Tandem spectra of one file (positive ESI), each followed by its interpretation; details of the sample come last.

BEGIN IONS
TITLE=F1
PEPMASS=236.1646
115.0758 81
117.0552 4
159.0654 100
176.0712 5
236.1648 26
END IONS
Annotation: Ion formula probably C14H22NO2+. RT = 5.8 min

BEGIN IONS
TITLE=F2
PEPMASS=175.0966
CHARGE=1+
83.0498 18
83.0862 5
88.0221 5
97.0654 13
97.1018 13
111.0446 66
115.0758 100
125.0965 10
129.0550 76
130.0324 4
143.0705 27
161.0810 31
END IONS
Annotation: [M+H]+ of C8H14O4, probably Dimethyl adipate, COC(=O)CCCCC(=O)OC. Class: Fatty Acyls. (p = 0.74). RT = 5.8 min.
Chance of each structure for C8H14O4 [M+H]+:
  Dimethyl adipate, COC(=O)CCCCC(=O)OC (74%)
  none of these (26%)
Assigned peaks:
  83.0498 C5H7O+ (C3H8O3 lost)
  83.0862 C6H11+ (C2H4O4 lost)
  97.0654 C6H9O+ (C2H6O3 lost)
  97.1018 C7H13+ (CH2O4 lost)
  111.0446 C6H7O2+ (C2H8O2 lost)
  115.0758 C6H11O2+ (*CCCCC(=O)OC)
  129.0550 C6H9O3+ (C2H6O lost)
  143.0705 C7H11O3+ (CH4O lost)
  161.0810 C7H13O4+ (CH2 lost)

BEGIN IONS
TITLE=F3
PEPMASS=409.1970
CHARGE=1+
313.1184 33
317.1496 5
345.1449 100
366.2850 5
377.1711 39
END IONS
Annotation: Reads as metal adduct ion. (p = 0.55). RT = 5.9 min

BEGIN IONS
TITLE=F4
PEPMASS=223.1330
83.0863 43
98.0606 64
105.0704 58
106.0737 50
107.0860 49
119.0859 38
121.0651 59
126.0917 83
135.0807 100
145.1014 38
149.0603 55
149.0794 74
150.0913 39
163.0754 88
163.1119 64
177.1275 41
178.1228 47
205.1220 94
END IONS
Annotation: C13H19O3+; most likely C13H18O3 as [M+H]+. No structure assigned. (p = 0.74). RT = 5.9 min.
Assigned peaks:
  83.0863 C6H11+
  105.0704 C8H9+
  107.0860 C8H11+
  119.0859 C9H11+
  121.0651 C8H9O+
  135.0807 C9H11O+ (C4H8O2 lost)
  145.1014 C11H13+ (C2H6O3 lost)
  149.0603 C9H9O2+ (C4H10O lost)
  163.0754 C10H11O2+ (C3H8O lost)
  163.1119 C11H15O+ (C2H4O2 lost)
  177.1275 C12H17O+ (CH2O2 lost)
  205.1220 C13H17O2+ (H2O lost)

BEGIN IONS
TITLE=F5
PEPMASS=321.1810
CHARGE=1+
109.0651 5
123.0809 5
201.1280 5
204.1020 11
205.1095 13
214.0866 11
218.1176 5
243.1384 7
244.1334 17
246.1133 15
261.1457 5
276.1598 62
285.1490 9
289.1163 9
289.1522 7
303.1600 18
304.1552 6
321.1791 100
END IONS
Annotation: Precursor loses NH3 to 304.1552, CH3NO to 276.1598. Candidate ion formulas, none certain: C17H25N2O4+ 0.81. Under C17H25N2O4+: peaks explained: 304.1552 C17H22NO4+, 276.1598 C16H22NO3+, 246.1133 C14H16NO3+, 244.1334 C15H18NO2+, 243.1384 C16H19O2+, 218.1176 C13H16NO2+, 204.1020 C12H14NO2+, 201.1280 C14H17O+, 123.0809 C8H11O+, 109.0651 C7H9O+. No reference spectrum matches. RT = 6.0 min

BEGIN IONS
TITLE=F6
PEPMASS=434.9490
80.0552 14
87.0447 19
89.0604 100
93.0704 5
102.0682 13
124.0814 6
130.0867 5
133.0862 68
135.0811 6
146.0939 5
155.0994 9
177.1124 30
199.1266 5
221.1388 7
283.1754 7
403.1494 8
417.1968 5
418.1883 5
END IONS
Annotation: By mass alone: 135.0811 C9H11O+, 133.0862 C6H13O3+, 89.0604 C4H9O2+, 87.0447 C4H7O2+. Possible markers: 133.0862 (polyethylene glycol unit), 89.0604 (polyethylene glycol unit). No confident formula. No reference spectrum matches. RT = 6.0 min

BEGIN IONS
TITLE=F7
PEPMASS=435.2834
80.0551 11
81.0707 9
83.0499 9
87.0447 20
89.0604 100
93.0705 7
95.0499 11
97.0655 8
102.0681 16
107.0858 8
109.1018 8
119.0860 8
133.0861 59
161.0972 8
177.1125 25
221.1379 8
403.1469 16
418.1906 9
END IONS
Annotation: By mass alone: 133.0861 C6H13O3+, 119.0860 C9H11+, 109.1018 C8H13+, 107.0858 C8H11+, 97.0655 C6H9O+, 95.0499 C6H7O+, 93.0705 C7H9+, 89.0604 C4H9O2+, 87.0447 C4H7O2+. Possible markers: 133.0861 (polyethylene glycol unit), 89.0604 (polyethylene glycol unit). No confident formula. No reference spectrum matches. RT = 6.0 min

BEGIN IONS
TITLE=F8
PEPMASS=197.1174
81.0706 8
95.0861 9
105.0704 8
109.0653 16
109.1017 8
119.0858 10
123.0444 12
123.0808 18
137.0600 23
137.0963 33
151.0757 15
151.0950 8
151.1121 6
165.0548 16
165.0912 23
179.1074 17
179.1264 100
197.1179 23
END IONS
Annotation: Ion formula C11H17O3+; adduct and structure open. (p = 1.00). RT = 6.0 min.
Assigned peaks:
  81.0706 C6H9+
  95.0861 C7H11+
  105.0704 C8H9+ (C3H8O3 lost)
  109.0653 C7H9O+ (C4H8O2 lost)
  109.1017 C8H13+ (C3H4O3 lost)
  119.0858 C9H11+ (C2H6O3 lost)
  123.0444 C7H7O2+ (C4H10O lost)
  123.0808 C8H11O+ (C3H6O2 lost)
  137.0600 C8H9O2+ (C3H8O lost)
  137.0963 C9H13O+ (C2H4O2 lost)
  151.0757 C9H11O2+ (C2H6O lost)
  151.1121 C10H15O+ (CH2O2 lost)
  165.0912 C10H13O2+ (CH4O lost)
  179.1074 C11H15O2+ (H2O lost)
  197.1179 C11H17O3+ (precursor)

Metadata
Source given for the study: environmental samples
Mass spectrometer: Q Exactive
Study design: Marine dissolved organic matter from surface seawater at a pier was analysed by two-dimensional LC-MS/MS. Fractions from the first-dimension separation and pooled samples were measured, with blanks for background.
Preparation in this study: Solid-phase extraction (PPL) of seawater DOM; 2D-LC with first-dimension fractionation, then reversed-phase LC-MS/MS on Q Exactive, acidic and basic conditions.
Material: seawater dissolved organic matter
Method: acidic mobile phase
Setting: surface seawater, pier
Title: 2D-DOM I
